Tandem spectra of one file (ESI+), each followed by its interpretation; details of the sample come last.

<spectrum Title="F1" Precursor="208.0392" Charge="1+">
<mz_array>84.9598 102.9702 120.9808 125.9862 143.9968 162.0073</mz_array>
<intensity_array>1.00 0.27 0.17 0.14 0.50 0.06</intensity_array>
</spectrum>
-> Reads as calcium adduct ion (CaC7H10N3O2+). Retention time: 240 s.

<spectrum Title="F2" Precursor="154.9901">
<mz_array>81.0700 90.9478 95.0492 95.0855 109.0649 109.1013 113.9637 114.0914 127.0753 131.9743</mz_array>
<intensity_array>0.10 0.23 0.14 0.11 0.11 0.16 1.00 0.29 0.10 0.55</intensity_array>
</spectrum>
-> Reads as iron adduct ion (FeC4H7N2O+). Retention time: 245 s.

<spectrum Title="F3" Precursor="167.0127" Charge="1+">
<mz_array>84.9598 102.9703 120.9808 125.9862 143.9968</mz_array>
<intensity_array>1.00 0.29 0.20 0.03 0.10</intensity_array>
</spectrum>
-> Likely inorganic or metal-containing ion. Retention time: 249 s.

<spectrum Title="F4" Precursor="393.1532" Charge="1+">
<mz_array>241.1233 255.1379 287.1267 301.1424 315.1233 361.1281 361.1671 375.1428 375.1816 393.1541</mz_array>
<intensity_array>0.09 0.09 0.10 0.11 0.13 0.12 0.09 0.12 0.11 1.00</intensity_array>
<assignment>"C16H17O2+" "C17H19O2+" "C17H19O4+" "C18H21O4+ (C2H4O4 lost)" "C18H19O5+ (C2H6O3 lost)" "C19H21O7+ (CH4O lost)" "" "C20H23O7+ (H2O lost)" "" "precursor"</assignment>
</spectrum>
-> Best ion formula, uncertain: C20H25O8+. Retention time: 250 s.

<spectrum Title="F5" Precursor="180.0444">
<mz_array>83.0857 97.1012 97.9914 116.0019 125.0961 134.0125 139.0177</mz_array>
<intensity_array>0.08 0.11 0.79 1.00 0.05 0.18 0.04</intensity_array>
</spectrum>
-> Reads as calcium adduct ion (CaC6H10N3O+). Retention time: 254 s.

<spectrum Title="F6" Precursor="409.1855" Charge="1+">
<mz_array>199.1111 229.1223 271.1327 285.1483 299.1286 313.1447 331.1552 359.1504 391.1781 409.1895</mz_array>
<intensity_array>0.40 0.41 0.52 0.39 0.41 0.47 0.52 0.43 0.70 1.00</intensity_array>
<assignment>"C14H15O+" "C15H17O2+" "C17H19O3+" "C18H21O3+" "C18H19O4+" "C19H21O4+ (C2H8O4 lost)" "C19H23O5+ (C2H6O3 lost)" "C20H23O6+ (CH6O2 lost)" "" "precursor"</assignment>
</spectrum>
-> Likely formula C21H28O8 ([M+H]+, ion C21H29O8+). Retention time: 258 s.
Ranked candidates for C21H28O8 [M+H]+: COC1=CC(=O)C2CC3OC(=O)CC4C(C)(O)C(OC)C(O)C(C2(C)C1=O)C34C 0.08 | Abyssomicin P, COC1C2C(O)C3(C)OC45C(=C(O)C(C)CC(C)(O)C(=O)C14)C(=O)OC25CC3C 0.03 | other 0.89

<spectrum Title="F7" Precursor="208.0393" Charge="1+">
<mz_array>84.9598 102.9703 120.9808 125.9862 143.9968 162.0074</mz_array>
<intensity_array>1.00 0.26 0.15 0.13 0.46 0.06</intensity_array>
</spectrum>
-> Reads as calcium adduct ion (CaC7H10N3O2+). Retention time: 260 s.

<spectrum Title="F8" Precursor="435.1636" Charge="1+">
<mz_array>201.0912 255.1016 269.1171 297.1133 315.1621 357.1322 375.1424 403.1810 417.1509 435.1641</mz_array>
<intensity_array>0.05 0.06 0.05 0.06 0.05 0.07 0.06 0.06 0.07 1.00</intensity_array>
<assignment>"C13H13O2+" "C16H15O3+" "C17H17O3+" "C18H17O4+" "" "C20H21O6+ (C2H6O3 lost)" "C20H23O7+ (C2H4O2 lost)" "" "" "precursor"</assignment>
</spectrum>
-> Best ion formula, uncertain: C22H27O9+. This scan alone may not settle the call. Retention time: 261 s.

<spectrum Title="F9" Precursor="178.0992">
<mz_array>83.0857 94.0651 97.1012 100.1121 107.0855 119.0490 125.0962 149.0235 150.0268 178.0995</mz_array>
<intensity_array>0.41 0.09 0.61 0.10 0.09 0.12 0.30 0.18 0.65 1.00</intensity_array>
<assignment>"C6H11+ (C2H6ClNO lost)" "" "C7H13+ (CH4ClNO lost)" "C6H14N+ (C2H3ClO lost)" "" "" "" "" "" "precursor"</assignment>
</spectrum>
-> Ion formula C8H17ClNO+; adduct and structure open. Retention time: 267 s.

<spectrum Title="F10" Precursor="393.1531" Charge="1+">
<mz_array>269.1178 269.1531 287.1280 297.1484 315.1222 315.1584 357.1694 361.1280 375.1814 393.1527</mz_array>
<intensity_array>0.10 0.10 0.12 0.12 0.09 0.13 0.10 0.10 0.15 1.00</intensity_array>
<assignment>"C17H17O3+" "C18H21O2+" "C17H19O4+" "C19H21O3+ (CH4O5 lost)" "C18H19O5+ (C2H6O3 lost)" "C19H23O4+ (CH2O4 lost)" "" "C19H21O7+ (CH4O lost)" "" "precursor"</assignment>
</spectrum>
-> Likely formula C20H24O8 ([M+H]+, ion C20H25O8+). Retention time: 273 s.

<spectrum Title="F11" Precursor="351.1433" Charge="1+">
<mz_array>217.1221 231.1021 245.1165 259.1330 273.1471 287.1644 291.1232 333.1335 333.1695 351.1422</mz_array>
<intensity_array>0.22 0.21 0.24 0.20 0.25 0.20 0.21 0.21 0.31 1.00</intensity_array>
<assignment>"C14H17O2+" "C14H15O3+" "C15H17O3+" "C16H19O3+ (C2H4O4 lost)" "" "" "C16H19O5+ (C2H4O2 lost)" "C18H21O6+ (H2O lost)" "" "precursor"</assignment>
</spectrum>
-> Best ion formula, uncertain: C18H23O7+. Retention time: 273 s.

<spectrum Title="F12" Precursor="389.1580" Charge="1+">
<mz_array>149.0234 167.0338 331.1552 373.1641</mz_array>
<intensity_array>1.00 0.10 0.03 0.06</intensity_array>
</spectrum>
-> Tentative formulas, best first: C21H25O7+ (79% of fragment height). Retention time: 276 s.

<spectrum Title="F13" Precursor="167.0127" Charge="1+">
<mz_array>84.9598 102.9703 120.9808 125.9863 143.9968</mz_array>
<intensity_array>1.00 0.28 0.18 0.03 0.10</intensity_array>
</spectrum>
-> Likely inorganic or metal-containing ion. Retention time: 284 s.

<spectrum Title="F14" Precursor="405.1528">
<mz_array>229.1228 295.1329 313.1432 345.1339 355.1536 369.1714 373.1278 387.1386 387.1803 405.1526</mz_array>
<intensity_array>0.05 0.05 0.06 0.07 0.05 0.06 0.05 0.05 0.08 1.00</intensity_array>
<assignment>"C15H17O2+" "C19H19O3+" "C19H21O4+ (C2H4O4 lost)" "C19H21O6+ (C2H4O2 lost)" "" "" "C20H21O7+ (CH4O lost)" "" "" "precursor"</assignment>
</spectrum>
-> Best ion formula, uncertain: C21H25O8+. This scan alone may not settle the call. Retention time: 285 s.

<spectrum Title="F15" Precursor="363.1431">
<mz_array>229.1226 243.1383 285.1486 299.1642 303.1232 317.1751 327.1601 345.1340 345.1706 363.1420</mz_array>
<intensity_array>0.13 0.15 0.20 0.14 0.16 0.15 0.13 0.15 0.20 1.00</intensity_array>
<assignment>"C15H17O2+" "C16H19O2+" "C18H21O3+ (CH2O4 lost)" "" "C17H19O5+ (C2H4O2 lost)" "" "" "C19H21O6+ (H2O lost)" "" "precursor"</assignment>
</spectrum>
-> Likely formula C19H22O7 ([M+H]+, ion C19H23O7+). Retention time: 289 s.

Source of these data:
Source given for the study: environmental samples
MS platform: Q Exactive
Method: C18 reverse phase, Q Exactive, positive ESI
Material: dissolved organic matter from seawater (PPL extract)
Extract: solid phase extraction (PPL), methanol
Project: Lab ETNP 2017 and 2018
Keywords: DOM, marine metabolomes
MassIVE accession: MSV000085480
